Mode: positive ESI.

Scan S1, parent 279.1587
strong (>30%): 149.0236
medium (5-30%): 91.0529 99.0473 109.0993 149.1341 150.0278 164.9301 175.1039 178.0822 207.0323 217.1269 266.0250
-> Ion C16H23O4+, likely [M+H]+ of C16H22O4; structure open. Class: Benzene and substituted derivatives. Confidence 0.89. Retention time: 392 s.
Peak formulas, by exact mass: m/z 149.0236 C8H5O3+
Structure candidates for C16H22O4 [M+H]+, most likely first: Dibutyl phthalate, CCCCOC(=O)c1ccccc1C(=O)OCCCC: 0.11; Diisobutyl phthalate, CC(C)COC(=O)c1ccccc1C(=O)OCC(C)C: 0.05; Octyl hydrogen phthalate, CCCCCCCCOC(=O)c1ccccc1C(=O)O: 0.03; other: 0.81

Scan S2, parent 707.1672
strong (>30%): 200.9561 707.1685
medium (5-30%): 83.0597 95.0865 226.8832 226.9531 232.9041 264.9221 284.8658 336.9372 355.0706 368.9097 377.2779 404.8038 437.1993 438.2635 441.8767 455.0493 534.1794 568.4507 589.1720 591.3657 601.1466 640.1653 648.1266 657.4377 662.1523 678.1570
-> Low-mass fragments fit 95.0865 C7H11+, 83.0597 C4H7N2+. Retention time: 394 s.

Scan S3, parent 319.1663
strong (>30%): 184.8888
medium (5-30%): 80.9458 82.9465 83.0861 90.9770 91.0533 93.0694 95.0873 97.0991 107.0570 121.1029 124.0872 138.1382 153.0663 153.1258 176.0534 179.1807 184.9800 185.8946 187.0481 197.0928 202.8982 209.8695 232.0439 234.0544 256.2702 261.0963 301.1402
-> Low-mass fragments fit 93.0694 C7H9+, 91.0533 C7H7+, 83.0861 C6H11+. Retention time: 395 s.

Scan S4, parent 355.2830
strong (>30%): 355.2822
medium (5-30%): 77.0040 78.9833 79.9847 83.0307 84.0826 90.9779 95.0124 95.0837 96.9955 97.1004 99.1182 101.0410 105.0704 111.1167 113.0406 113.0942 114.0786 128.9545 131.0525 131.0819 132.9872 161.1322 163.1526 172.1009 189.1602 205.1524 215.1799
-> Low-mass fragments fit 111.1167 C8H15+, 105.0704 C8H9+, 97.1004 C7H13+, 95.0124 C5H3O2+. Retention time: 403 s.

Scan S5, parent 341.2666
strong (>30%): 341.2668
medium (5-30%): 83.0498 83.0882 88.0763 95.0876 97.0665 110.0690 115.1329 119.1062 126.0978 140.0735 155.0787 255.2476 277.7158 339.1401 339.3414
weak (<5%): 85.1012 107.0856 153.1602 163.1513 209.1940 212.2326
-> Ion formula probably C20H37O4+. A better scan would help confirm this. Retention time: 404 s.

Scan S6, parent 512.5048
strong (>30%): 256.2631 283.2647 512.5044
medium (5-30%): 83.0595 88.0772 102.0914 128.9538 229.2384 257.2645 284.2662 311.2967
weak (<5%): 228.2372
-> Composition C32H66NO3+; not identified further. A better scan would help confirm this. Confidence 0.94. Retention time: 405 s.
Peak formulas, by exact mass: m/z 102.0914 C5H12NO+; m/z 256.2631 C16H34NO+; m/z 283.2647 C18H35O2+; m/z 512.5044 precursor

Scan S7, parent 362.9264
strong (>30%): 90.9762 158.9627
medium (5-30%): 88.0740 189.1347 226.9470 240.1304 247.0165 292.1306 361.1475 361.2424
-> Likely inorganic or metal-containing ion. Confidence 0.80. Retention time: 406 s.

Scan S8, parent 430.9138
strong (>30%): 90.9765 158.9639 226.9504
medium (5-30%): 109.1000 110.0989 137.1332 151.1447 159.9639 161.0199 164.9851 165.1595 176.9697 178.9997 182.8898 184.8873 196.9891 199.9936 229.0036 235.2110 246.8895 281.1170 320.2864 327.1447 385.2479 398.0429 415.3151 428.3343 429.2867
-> Likely inorganic or metal-containing ion. A better scan would help confirm this. Confidence 0.76. Retention time: 408 s.

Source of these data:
Organism or sample type: Bacteroides finegoldii
MS platform: maXis
Method: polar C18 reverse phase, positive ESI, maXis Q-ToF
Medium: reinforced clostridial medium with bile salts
Time: 72 h anaerobic incubation
Material: bacterial culture
Strain: Bacteroides finegoldii CL09T03C10
Extract: methanol
Dataset: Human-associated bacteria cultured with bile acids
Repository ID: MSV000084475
